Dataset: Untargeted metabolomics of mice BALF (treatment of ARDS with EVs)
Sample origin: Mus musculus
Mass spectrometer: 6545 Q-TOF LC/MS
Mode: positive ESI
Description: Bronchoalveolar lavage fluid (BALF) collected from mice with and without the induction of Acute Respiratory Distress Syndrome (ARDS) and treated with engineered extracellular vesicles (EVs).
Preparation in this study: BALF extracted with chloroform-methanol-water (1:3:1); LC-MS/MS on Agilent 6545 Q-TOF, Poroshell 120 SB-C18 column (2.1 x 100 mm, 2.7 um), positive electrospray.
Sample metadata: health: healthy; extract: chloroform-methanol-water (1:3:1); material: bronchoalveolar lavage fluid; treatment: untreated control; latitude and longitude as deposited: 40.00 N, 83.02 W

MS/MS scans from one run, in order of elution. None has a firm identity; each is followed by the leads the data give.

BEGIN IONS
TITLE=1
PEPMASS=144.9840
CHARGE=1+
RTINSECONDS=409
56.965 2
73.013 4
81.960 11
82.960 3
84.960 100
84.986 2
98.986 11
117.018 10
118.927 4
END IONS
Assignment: Reads as inorganic or metal-containing ion.

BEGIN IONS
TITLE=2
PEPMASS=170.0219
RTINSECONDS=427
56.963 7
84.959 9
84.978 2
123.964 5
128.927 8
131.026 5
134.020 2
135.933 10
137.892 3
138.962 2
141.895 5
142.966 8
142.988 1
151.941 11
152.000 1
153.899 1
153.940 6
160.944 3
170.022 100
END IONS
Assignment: Reads as inorganic or metal-containing ion.

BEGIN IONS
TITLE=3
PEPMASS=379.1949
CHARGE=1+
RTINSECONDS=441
74.061 12 C3H8NO+
142.059 7
144.976 10
149.057 4
195.066 10 C11H7N4+ (C11H17FO lost)
201.057 4 C10H6FN4+ (C12H18O lost)
210.041 2
218.941 5
239.051 2
279.030 1
294.810 3
294.900 15
310.912 3
311.036 8
314.884 4
314.928 3
320.830 7
322.917 5
347.168 53 C21H20FN4+ (CH4O lost)
347.779 2
360.932 2
379.195 100 C22H24FN4O+ (precursor)
END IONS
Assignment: Ion formula probably C22H24FN4O+.
Chance of each structure for C22H23FN4O [M+H]+: COC1CCC2(CC1)Cc1ccc(-c3cncnc3)cc1C21C=C(F)C(N)=N1: 14% | not listed: 86%

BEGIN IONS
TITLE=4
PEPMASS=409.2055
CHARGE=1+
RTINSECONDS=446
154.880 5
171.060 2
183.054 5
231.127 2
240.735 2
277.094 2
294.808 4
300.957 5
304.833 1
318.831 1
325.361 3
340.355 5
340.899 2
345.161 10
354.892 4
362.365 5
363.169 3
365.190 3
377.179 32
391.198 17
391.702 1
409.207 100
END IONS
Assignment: Ion formula probably C23H26FN4O2+.

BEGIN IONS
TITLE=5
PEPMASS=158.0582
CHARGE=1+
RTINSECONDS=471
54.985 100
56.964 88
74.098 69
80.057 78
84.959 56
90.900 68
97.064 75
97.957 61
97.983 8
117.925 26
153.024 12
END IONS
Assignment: Ion formula probably C8H9NNaO+. Much of the strong signal is not assigned to this ion.

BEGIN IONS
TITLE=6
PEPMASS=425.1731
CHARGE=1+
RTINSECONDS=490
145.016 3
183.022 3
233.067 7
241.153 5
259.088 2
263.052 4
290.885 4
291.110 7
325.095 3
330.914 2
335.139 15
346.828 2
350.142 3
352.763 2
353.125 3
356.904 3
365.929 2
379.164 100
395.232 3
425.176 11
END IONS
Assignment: Ion formula probably C23H25N2O6+.

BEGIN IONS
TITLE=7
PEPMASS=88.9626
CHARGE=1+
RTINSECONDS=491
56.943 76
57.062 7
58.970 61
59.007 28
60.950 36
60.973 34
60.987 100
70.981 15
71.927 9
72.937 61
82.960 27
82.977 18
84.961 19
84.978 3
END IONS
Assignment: Reads as inorganic or metal-containing ion.

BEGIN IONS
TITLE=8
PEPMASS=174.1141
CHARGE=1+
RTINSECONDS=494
56.940 2
60.046 4
72.083 18
76.931 5
81.950 11
84.954 3
86.097 100 C5H12N+ (C3H4O3 lost)
96.951 6
112.077 12 C6H10NO+ (C2H6O2 lost)
114.948 6
118.012 5
126.950 9
128.105 12
130.041 20
132.102 31 C6H14NO2+ (C2H2O lost)
141.980 4
155.975 10
END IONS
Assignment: Ion formula probably C8H16NO3+. This scan alone may not settle the call.
Chance of each structure for C8H15NO3 [M+H]+: N-acetyl-l-leucine, CC(=O)NC(CC(C)C)C(=O)O: 24% | N-Acetyl-allo-isoleucine, CCC(C)C(NC(C)=O)C(=O)O: 9% | N-acetyl-d-norleucine, CCCCC(NC(C)=O)C(=O)O: 3% | not listed: 64%

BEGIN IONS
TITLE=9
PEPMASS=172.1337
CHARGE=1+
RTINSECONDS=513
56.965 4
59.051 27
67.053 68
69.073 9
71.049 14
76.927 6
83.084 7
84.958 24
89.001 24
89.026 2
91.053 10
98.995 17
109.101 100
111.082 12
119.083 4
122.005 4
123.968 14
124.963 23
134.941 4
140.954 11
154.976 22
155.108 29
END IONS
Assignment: The ion is C9H18NO2+. This scan alone may not settle the call.

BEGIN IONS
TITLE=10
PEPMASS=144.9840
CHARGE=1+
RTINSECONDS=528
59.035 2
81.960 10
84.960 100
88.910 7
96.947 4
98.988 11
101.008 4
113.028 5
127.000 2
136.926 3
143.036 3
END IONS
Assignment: Reads as inorganic or metal-containing ion.

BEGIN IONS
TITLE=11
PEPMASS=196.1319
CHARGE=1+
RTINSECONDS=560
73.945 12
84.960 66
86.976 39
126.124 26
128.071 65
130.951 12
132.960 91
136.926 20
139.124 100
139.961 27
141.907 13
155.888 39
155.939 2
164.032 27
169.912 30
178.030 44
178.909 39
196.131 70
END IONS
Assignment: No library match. No formula scored well.

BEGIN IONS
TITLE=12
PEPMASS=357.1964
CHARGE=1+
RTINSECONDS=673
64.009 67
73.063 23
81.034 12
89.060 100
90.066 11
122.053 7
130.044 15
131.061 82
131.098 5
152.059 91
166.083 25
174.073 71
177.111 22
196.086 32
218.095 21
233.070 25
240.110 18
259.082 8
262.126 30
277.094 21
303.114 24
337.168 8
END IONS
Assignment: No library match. No formula scored well.

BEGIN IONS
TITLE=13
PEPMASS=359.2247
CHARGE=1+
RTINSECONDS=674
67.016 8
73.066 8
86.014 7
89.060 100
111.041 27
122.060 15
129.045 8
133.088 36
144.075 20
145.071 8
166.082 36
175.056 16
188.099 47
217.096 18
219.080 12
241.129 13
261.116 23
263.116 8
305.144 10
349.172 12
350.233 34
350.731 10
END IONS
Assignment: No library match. No formula scored well.

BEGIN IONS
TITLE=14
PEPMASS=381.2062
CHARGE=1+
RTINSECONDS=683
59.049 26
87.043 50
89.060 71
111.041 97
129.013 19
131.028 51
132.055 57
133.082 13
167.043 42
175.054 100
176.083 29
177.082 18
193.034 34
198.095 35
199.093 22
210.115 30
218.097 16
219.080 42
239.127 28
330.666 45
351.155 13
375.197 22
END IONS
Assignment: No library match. No formula scored well.

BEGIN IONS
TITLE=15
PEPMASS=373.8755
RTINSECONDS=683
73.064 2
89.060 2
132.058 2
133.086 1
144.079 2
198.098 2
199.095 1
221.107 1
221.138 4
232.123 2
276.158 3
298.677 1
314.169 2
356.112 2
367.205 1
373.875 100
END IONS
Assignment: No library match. No formula scored well.

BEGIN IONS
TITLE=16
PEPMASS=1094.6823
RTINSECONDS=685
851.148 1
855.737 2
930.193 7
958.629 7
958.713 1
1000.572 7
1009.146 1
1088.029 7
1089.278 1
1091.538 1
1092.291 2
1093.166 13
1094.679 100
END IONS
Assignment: Ion formula probably C48H102NO25+. What was isolated is the M+2 isotope of that ion.

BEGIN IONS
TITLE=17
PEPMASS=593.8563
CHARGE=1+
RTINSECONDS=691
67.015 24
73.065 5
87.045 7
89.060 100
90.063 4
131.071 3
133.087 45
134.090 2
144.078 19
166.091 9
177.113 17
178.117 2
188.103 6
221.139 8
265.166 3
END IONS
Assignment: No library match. No formula scored well.

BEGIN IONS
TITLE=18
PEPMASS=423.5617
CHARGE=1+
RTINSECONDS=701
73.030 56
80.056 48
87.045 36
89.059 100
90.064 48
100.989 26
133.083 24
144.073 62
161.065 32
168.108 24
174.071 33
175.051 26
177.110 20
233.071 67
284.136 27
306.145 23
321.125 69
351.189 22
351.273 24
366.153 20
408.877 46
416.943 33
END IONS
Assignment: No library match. No formula scored well.

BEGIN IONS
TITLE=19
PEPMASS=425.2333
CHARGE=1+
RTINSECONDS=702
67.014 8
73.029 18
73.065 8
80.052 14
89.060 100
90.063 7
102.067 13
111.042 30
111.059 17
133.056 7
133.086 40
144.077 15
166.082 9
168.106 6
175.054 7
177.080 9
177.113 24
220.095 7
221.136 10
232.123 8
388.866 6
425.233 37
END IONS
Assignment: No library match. No formula scored well.

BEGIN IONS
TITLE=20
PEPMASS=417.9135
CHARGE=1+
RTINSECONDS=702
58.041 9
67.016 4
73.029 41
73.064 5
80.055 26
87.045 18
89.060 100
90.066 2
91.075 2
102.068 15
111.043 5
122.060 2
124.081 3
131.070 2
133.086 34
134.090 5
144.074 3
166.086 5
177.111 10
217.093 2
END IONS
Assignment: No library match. No formula scored well.

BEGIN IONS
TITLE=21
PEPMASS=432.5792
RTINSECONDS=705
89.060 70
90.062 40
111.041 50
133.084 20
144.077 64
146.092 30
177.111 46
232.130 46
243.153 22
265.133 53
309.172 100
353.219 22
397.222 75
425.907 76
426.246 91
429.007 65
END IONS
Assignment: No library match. No formula scored well.

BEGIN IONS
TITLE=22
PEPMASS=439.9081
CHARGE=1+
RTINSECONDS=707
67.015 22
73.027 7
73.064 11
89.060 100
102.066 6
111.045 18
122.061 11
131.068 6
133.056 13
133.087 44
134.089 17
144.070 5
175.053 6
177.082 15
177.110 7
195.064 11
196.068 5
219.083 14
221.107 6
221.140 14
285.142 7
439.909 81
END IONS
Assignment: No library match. No formula scored well.
